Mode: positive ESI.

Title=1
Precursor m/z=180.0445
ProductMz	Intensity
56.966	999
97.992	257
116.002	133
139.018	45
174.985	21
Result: Probably not a sample metabolite as such: calcium adduct ion, CaC6H10N3O+. Confidence 0.59. Observed at 376 s.

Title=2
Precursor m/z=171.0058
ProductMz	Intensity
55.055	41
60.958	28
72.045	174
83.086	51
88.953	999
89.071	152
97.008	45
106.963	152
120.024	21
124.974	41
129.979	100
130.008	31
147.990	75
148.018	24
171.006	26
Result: No confident formula. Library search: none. Observed at 379 s.

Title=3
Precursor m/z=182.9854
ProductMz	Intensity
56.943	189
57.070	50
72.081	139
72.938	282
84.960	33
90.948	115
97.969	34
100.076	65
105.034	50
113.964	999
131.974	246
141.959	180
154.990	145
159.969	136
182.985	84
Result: Reads as inorganic or metal-containing ion. Confidence 0.80. Observed at 379 s.

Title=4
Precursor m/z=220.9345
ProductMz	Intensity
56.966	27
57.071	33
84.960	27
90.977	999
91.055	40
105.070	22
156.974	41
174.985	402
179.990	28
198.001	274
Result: Reads as inorganic or metal-containing ion. Confidence 0.80. Observed at 379 s.

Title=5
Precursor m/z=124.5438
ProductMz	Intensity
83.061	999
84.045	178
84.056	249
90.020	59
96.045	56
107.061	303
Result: No confident formula. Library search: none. Observed at 380 s.

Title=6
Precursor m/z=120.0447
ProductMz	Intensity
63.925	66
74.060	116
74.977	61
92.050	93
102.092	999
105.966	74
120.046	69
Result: Best ion formula, uncertain: C7H6NO+. The call may need more than this one scan. Observed at 381 s.

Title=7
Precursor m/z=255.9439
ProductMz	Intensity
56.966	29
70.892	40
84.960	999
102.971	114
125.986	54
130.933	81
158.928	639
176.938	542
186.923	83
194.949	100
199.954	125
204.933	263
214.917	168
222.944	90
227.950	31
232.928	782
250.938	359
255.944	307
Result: Reads as inorganic or metal-containing ion. Confidence 0.80. Observed at 381 s.

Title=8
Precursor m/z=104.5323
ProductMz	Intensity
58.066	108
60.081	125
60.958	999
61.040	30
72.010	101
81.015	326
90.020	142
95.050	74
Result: No confident formula. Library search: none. Observed at 381 s.

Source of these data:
Instrument: Q Exactive Plus
Preparation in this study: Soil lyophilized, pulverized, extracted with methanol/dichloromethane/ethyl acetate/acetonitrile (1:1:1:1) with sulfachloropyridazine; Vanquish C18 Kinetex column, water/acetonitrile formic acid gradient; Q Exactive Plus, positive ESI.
This injection: state: AL; extract: methanol/dichloromethane/ethyl acetate/acetonitrile 1:1:1:1; setting: city: Vestavia Hills; material: backyard soil; method: C18 reverse phase, positive mode, Q Exactive Plus
Dataset: Universtiy of Oklahoma USA soils 2019
Tags: soil, citizen science
MassIVE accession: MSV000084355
